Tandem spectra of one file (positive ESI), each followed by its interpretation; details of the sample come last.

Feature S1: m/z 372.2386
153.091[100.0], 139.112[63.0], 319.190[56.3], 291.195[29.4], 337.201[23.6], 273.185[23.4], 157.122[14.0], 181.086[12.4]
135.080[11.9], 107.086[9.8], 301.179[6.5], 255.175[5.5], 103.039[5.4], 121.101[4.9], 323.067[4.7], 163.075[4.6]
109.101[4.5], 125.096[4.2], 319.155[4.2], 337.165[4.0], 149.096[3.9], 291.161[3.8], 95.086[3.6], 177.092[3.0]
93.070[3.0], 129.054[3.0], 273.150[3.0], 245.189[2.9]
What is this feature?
Best ion formula, uncertain: C19H34NO6+. RT 6.7 min.
Fragment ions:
  m/z 337.201 C19H29O5+ loss of H2O + NH3
  m/z 319.190 C19H27O4+ loss of 2 H2O + NH3
  m/z 291.195 C18H27O3+ loss of CH7NO3
  m/z 273.185 C18H25O2+ loss of CH9NO4
  m/z 255.175 C18H23O+
  m/z 181.086 C10H13O3+
  m/z 163.075 C10H11O2+
  m/z 157.122 C9H17O2+
  m/z 153.091 C9H13O2+
  m/z 139.112 C9H15O+
  m/z 135.080 C9H11O+
  m/z 125.096 C8H13O+
  m/z 121.101 C9H13+
  m/z 109.101 C8H13+
  m/z 107.086 C8H11+
  m/z 103.039 C4H7O3+

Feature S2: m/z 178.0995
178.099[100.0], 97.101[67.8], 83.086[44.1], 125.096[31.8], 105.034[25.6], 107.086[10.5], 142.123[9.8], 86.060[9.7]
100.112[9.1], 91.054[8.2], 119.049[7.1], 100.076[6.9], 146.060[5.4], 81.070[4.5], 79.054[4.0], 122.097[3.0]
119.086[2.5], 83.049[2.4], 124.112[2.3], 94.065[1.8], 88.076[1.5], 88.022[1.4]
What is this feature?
Tentatively 8-chlorooctanamide, NC(=O)CCCCCCCCl (C8H16ClNO, [M+H]+). Class: Fatty Acyls. RT 6.7 min.
Fragment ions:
  m/z 178.099 precursor
  m/z 142.123 C8H16NO+ loss of HCl
  m/z 100.112 C6H14N+ loss of C2H3ClO
  m/z 100.076 C5H10NO+ loss of C3H7Cl
  m/z 97.101 C7H13+ loss of CH4ClNO
  m/z 86.060 C4H8NO+ loss of C4H9Cl
  m/z 83.086 C6H11+ loss of C2H6ClNO
  m/z 81.070 C6H9+ loss of C2H8ClNO
  m/z 79.054 C6H7+ loss of C2H10ClNO
Ranked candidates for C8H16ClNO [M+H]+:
  63% 8-chlorooctanamide, NC(=O)CCCCCCCCl
  37% other

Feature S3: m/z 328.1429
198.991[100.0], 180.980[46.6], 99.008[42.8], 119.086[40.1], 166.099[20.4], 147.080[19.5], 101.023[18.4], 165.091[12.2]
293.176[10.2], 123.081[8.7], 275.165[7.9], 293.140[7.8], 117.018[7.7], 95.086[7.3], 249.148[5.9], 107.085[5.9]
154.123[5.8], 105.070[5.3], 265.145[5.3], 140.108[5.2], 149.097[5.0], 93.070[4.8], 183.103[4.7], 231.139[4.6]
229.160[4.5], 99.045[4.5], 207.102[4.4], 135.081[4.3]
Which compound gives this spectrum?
Best ion formula, uncertain: C12H26NO7S+. RT 6.8 min.
Fragment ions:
  m/z 198.991 C4H7O7S+
  m/z 183.103 C10H15O3+
  m/z 166.099 C10H14O2+•
  m/z 165.091 C10H13O2+
  m/z 154.123 C9H16NO+
  m/z 149.097 C10H13O+
  m/z 147.080 C10H11O+
  m/z 135.081 C9H11O+
  m/z 123.081 C8H11O+
  m/z 119.086 C9H11+
  m/z 117.018 C4H5O4+
  m/z 107.085 C8H11+
  m/z 105.070 C8H9+
  m/z 101.023 C4H5O3+
  m/z 99.045 C5H7O2+
  m/z 99.008 C4H3O3+
  m/z 95.086 C7H11+
  m/z 93.070 C7H9+

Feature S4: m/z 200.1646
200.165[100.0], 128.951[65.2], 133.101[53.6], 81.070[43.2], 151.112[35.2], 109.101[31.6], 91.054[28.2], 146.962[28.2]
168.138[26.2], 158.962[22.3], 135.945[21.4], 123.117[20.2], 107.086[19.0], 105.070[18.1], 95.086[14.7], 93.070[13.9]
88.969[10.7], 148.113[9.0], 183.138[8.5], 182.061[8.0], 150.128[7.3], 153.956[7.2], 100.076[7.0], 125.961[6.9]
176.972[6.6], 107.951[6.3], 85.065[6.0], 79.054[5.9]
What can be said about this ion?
C11H22NO2+; most likely C11H21NO2 as [M+H]+. No structure assigned. RT 6.9 min.
Fragment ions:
  m/z 200.165 precursor
  m/z 183.138 C11H19O2+ loss of NH3
  m/z 168.138 C10H18NO+ loss of CH4O
  m/z 151.112 C10H15O+ loss of CH7NO
  m/z 150.128 C10H16N+ loss of CH6O2
  m/z 148.113 C10H14N+ loss of CH8O2
  m/z 123.117 C9H15+ loss of C2H7NO2
  m/z 109.101 C8H13+ loss of C3H9NO2
  m/z 107.086 C8H11+ loss of C3H11NO2
  m/z 105.070 C8H9+ loss of C3H13NO2
  m/z 100.076 C5H10NO+
  m/z 95.086 C7H11+
  m/z 93.070 C7H9+
  m/z 91.054 C7H7+
  m/z 85.065 C5H9O+
  m/z 81.070 C6H9+
  m/z 79.054 C6H7+

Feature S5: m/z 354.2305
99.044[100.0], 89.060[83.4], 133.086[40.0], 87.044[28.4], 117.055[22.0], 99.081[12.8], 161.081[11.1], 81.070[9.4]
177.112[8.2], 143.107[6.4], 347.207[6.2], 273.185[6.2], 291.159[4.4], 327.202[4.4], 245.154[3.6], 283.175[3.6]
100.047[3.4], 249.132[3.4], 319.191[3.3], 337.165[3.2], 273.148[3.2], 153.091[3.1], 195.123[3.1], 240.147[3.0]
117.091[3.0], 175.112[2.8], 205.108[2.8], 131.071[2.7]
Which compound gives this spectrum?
Fragments with one fitting formula: 143.107 C8H15O2+, 117.055 C5H9O3+, 99.081 C6H11O+, 99.044 C5H7O2+, 89.060 C4H9O2+, 87.044 C4H7O2+, 81.070 C6H9+. Candidate ion formulas, none certain: C16H36NO5S+ 0.18. RT 6.9 min.

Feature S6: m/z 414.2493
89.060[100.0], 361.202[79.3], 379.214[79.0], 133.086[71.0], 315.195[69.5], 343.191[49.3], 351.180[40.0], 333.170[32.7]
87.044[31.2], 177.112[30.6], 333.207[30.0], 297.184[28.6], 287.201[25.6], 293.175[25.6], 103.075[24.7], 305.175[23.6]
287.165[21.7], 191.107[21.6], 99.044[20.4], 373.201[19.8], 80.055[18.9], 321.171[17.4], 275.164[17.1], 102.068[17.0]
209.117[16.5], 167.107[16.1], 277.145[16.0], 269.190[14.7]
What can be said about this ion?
Best ion formula, uncertain: C21H36NO7+. RT 6.9 min.
Fragment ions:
  m/z 361.202 C21H29O5+ loss of 2 H2O + NH3
  m/z 351.180 C19H27O6+ loss of C2H9NO
  m/z 343.191 C21H27O4+ loss of H9NO3
  m/z 333.207 C20H29O4+ loss of CH7NO3
  m/z 333.170 C19H25O5+ loss of C2H11NO2
  m/z 321.171 C18H25O5+ loss of C3H11NO2
  m/z 315.195 C20H27O3+ loss of CH9NO4
  m/z 305.175 C18H25O4+
  m/z 297.184 C20H25O2+
  m/z 293.175 C17H25O4+
  m/z 287.201 C19H27O2+
  m/z 287.165 C18H23O3+
  m/z 269.190 C19H25O+
  m/z 209.117 C12H17O3+
  m/z 191.107 C12H15O2+
  m/z 177.112 C8H17O4+
  m/z 167.107 C10H15O2+
  m/z 103.075 C5H11O2+
  m/z 99.044 C5H7O2+
  m/z 89.060 C4H9O2+
  m/z 87.044 C4H7O2+

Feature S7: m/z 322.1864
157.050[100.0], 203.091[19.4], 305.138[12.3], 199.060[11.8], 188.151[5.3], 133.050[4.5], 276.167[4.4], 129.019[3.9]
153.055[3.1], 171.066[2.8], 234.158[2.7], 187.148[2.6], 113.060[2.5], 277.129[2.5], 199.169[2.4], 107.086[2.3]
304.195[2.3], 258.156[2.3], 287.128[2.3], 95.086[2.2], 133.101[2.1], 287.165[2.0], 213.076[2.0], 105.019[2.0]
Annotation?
C14H28NO7+; most likely C14H24O7 as [M+NH4]+. No structure assigned. RT 6.9 min.
Fragment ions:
  m/z 203.091 C9H15O5+
  m/z 157.050 C7H9O4+
  m/z 133.050 C5H9O4+

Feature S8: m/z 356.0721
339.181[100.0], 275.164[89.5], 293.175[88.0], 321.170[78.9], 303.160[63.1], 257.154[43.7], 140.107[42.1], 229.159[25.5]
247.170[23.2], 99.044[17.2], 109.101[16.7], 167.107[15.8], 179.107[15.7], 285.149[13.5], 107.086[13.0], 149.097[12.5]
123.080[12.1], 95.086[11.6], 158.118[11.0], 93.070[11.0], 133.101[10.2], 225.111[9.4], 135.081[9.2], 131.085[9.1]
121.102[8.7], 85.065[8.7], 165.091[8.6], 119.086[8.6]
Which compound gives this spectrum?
Fragments with one fitting formula: 158.118 C8H16NO2+, 149.097 C10H13O+, 140.107 C8H14NO+, 135.081 C9H11O+, 131.085 C10H11+, 123.080 C8H11O+, 121.102 C9H13+, 119.086 C9H11+, 109.101 C8H13+, 107.086 C8H11+, 99.044 C5H7O2+, 95.086 C7H11+, 93.070 C7H9+, 85.065 C5H9O+. RT 7.0 min.

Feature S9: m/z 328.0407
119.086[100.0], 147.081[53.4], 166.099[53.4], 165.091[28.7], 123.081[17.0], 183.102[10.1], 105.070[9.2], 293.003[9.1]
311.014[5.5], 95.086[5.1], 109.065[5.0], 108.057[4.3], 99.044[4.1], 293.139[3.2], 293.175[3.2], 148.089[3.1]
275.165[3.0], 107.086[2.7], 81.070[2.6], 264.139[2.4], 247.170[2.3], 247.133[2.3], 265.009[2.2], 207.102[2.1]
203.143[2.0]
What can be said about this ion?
Fragments with one fitting formula: 123.081 C8H11O+, 119.086 C9H11+, 105.070 C8H9+, 95.086 C7H11+. Candidate ion formulas, none certain: C14H15ClNO4S+ 0.37. RT 7.1 min.

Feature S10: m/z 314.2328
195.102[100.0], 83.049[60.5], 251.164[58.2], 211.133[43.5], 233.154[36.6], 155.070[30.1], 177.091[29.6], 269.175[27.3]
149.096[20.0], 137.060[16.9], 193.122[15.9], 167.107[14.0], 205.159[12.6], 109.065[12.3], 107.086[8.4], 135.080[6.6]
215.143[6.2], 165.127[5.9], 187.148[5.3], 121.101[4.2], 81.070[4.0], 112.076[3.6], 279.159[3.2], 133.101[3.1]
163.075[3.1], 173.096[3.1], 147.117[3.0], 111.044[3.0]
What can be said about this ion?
C17H32NO4+; most likely C17H28O4 as [M+NH4]+. No structure assigned. RT 7.1 min.
Fragment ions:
  m/z 269.175 C15H25O4+ loss of C2H7N
  m/z 251.164 C15H23O3+ loss of C2H9NO
  m/z 233.154 C15H21O2+ loss of C2H11NO2
  m/z 215.143 C15H19O+ loss of C2H13NO3
  m/z 211.133 C12H19O3+
  m/z 205.159 C14H21O+
  m/z 187.148 C14H19+
  m/z 167.107 C10H15O2+
  m/z 165.127 C11H17O+
  m/z 155.070 C8H11O3+
  m/z 149.096 C10H13O+
  m/z 137.060 C8H9O2+
  m/z 135.080 C9H11O+
  m/z 121.101 C9H13+
  m/z 109.065 C7H9O+
  m/z 107.086 C8H11+
  m/z 83.049 C5H7O+
  m/z 81.070 C6H9+

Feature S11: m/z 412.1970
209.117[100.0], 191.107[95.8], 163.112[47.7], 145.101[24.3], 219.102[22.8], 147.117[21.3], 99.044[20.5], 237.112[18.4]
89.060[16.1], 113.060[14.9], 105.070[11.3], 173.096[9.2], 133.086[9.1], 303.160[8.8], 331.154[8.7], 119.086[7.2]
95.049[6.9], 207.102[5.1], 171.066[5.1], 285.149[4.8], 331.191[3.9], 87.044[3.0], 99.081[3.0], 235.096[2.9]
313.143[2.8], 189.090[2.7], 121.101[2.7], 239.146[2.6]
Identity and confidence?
Best ion formula, uncertain: C20H30NO8+. RT 7.1 min.
Fragment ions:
  m/z 331.154 C19H23O5+ loss of CH7NO3
  m/z 303.160 C18H23O4+
  m/z 285.149 C18H21O3+
  m/z 237.112 C13H17O4+
  m/z 219.102 C13H15O3+
  m/z 209.117 C12H17O3+
  m/z 207.102 C12H15O3+
  m/z 191.107 C12H15O2+
  m/z 173.096 C12H13O+
  m/z 171.066 C8H11O4+
  m/z 163.112 C11H15O+
  m/z 147.117 C11H15+
  m/z 145.101 C11H13+
  m/z 119.086 C9H11+
  m/z 113.060 C6H9O2+
  m/z 105.070 C8H9+
  m/z 99.044 C5H7O2+
  m/z 95.049 C6H7O+
  m/z 89.060 C4H9O2+

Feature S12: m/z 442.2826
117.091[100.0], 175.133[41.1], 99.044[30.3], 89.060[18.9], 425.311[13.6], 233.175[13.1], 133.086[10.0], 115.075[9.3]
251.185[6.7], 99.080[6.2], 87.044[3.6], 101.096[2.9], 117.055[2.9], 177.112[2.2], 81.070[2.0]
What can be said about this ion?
Fragments with one fitting formula: 117.091 C6H13O2+, 115.075 C6H11O2+, 99.080 C6H11O+, 99.044 C5H7O2+, 89.060 C4H9O2+. RT 7.1 min.

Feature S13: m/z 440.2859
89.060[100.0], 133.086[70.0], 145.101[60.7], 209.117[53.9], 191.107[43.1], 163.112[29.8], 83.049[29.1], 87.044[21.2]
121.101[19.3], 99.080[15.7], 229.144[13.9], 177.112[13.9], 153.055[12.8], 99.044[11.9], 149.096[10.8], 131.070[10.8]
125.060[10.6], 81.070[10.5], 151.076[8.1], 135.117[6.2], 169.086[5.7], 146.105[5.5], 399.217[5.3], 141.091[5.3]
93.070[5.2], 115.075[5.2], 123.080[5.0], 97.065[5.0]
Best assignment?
Best ion formula, uncertain: C20H42NO9+. This ion alone may not settle the call. RT 7.1 min.
Fragment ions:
  m/z 229.144 C12H21O4+
  m/z 209.117 C12H17O3+
  m/z 191.107 C12H15O2+
  m/z 177.112 C8H17O4+
  m/z 169.086 C9H13O3+
  m/z 163.112 C11H15O+
  m/z 153.055 C8H9O3+
  m/z 151.076 C9H11O2+
  m/z 149.096 C10H13O+
  m/z 145.101 C11H13+
  m/z 141.091 C8H13O2+
  m/z 135.117 C10H15+
  m/z 131.070 C6H11O3+
  m/z 125.060 C7H9O2+
  m/z 123.080 C8H11O+
  m/z 121.101 C9H13+
  m/z 115.075 C6H11O2+
  m/z 99.080 C6H11O+
  m/z 99.044 C5H7O2+
  m/z 97.065 C6H9O+
  m/z 93.070 C7H9+
  m/z 89.060 C4H9O2+
  m/z 87.044 C4H7O2+
  m/z 83.049 C5H7O+
  m/z 81.070 C6H9+

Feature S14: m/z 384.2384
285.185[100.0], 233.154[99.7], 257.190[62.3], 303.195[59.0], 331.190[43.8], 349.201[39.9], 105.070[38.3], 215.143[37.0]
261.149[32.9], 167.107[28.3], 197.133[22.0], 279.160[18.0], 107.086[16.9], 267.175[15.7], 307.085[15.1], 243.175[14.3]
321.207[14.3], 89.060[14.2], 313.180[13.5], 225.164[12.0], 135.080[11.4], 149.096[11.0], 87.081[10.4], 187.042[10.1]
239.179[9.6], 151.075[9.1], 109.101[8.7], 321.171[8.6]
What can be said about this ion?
C20H34NO6+; most likely C20H30O6 as [M+NH4]+. No structure assigned. RT 7.1 min.
Fragment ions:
  m/z 349.201 C20H29O5+ loss of H2O + NH3
  m/z 331.190 C20H27O4+ loss of 2 H2O + NH3
  m/z 321.207 C19H29O4+ loss of CH5NO2
  m/z 321.171 C18H25O5+ loss of C2H9NO
  m/z 313.180 C20H25O3+ loss of H9NO3
  m/z 303.195 C19H27O3+ loss of CH7NO3
  m/z 285.185 C19H25O2+ loss of CH9NO4
  m/z 279.160 C16H23O4+
  m/z 267.175 C19H23O+
  m/z 257.190 C18H25O+
  m/z 243.175 C17H23O+
  m/z 239.179 C18H23+
  m/z 233.154 C15H21O2+
  m/z 225.164 C17H21+
  m/z 197.133 C15H17+
  m/z 167.107 C10H15O2+
  m/z 151.075 C9H11O2+
  m/z 149.096 C10H13O+
  m/z 135.080 C9H11O+
  m/z 109.101 C8H13+
  m/z 107.086 C8H11+
  m/z 105.070 C8H9+
  m/z 89.060 C4H9O2+
  m/z 87.081 C5H11O+

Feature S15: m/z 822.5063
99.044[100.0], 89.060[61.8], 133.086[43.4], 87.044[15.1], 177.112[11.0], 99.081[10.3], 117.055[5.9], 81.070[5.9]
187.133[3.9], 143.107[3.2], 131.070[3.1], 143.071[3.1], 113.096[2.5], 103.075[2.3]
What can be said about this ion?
C37H76NO18+; most likely C37H72O18 as [M+NH4]+. No structure assigned. RT 7.2 min.
Fragment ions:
  m/z 177.112 C8H17O4+
  m/z 117.055 C5H9O3+
  m/z 99.081 C6H11O+
  m/z 99.044 C5H7O2+
  m/z 89.060 C4H9O2+
  m/z 87.044 C4H7O2+
  m/z 81.070 C6H9+

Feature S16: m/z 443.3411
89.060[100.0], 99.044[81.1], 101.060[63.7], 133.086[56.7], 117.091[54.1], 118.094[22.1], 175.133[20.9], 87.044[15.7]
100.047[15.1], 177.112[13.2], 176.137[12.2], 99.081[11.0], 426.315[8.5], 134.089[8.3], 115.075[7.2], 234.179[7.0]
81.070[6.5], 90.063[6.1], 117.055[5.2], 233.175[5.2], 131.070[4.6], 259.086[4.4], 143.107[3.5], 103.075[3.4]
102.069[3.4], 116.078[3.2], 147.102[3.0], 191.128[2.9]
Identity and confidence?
Tentatively PPG (7), CC(O)COC(C)COC(C)COC(C)COC(C)COC(C)COC(C)CO or a related isomer (C21H44O8, [M+NH4]+). The selected precursor is its M+1 isotope peak. RT 7.2 min.

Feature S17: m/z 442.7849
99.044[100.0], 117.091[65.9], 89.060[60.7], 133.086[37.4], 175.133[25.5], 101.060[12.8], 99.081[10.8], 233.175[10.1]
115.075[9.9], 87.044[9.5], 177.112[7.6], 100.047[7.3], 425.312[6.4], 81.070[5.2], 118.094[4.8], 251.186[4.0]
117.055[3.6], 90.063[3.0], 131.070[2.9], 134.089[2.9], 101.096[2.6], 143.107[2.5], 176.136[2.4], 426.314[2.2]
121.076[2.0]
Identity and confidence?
Fragments with one fitting formula: 117.091 C6H13O2+, 115.075 C6H11O2+, 101.060 C5H9O2+, 99.081 C6H11O+, 99.044 C5H7O2+, 89.060 C4H9O2+, 87.044 C4H7O2+, 81.070 C6H9+. RT 7.2 min.

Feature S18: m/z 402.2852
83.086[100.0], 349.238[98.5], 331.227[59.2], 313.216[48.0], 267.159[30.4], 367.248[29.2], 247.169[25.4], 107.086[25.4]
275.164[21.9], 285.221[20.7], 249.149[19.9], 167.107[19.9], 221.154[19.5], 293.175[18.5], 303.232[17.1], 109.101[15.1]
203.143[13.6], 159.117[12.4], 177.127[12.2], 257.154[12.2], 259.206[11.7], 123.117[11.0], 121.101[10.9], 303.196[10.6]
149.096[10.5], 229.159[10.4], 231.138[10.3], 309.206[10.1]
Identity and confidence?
Best ion formula, uncertain: C21H40NO6+. RT 7.2 min.
Fragment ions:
  m/z 367.248 C21H35O5+ loss of H2O + NH3
  m/z 349.238 C21H33O4+ loss of 2 H2O + NH3
  m/z 331.227 C21H31O3+ loss of H9NO3
  m/z 313.216 C21H29O2+ loss of H11NO4
  m/z 309.206 C18H29O4+ loss of C3H11NO2
  m/z 303.232 C20H31O2+ loss of CH9NO4
  m/z 303.196 C19H27O3+ loss of C2H13NO3
  m/z 285.221 C20H29O+
  m/z 259.206 C18H27O+
  m/z 221.154 C14H21O2+
  m/z 203.143 C14H19O+
  m/z 177.127 C12H17O+
  m/z 167.107 C10H15O2+
  m/z 159.117 C12H15+
  m/z 149.096 C10H13O+
  m/z 123.117 C9H15+
  m/z 121.101 C9H13+
  m/z 109.101 C8H13+
  m/z 107.086 C8H11+
  m/z 83.086 C6H11+

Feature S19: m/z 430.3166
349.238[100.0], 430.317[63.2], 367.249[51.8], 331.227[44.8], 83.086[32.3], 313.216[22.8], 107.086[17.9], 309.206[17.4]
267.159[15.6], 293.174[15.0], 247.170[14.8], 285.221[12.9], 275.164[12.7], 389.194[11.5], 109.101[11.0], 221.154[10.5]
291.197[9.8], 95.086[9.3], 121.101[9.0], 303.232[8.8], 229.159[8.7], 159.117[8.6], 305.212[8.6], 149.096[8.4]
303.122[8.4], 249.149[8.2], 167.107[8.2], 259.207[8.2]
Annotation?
Candidate ion formulas, none certain: C23H44NO6+ 0.56. If C23H44NO6+: peaks explained: 367.249 C21H35O5+, 349.238 C21H33O4+, 331.227 C21H31O3+, 313.216 C21H29O2+, 303.232 C20H31O2+, 285.221 C20H29O+, 229.159 C16H21O+, 221.154 C14H21O2+, 167.107 C10H15O2+, 159.117 C12H15+, 149.096 C10H13O+, 121.101 C9H13+, 109.101 C8H13+, 107.086 C8H11+, 95.086 C7H11+, 83.086 C6H11+. RT 7.3 min.

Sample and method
Source given for the study: environmental samples
Instrument: Q Exactive
Study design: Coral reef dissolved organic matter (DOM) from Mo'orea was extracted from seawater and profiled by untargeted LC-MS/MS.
Material: seawater DOM (PPL extract)
Setting: coral reef, Mo'orea
Method: Q Exactive LC-MS/MS, PPL extract
Project: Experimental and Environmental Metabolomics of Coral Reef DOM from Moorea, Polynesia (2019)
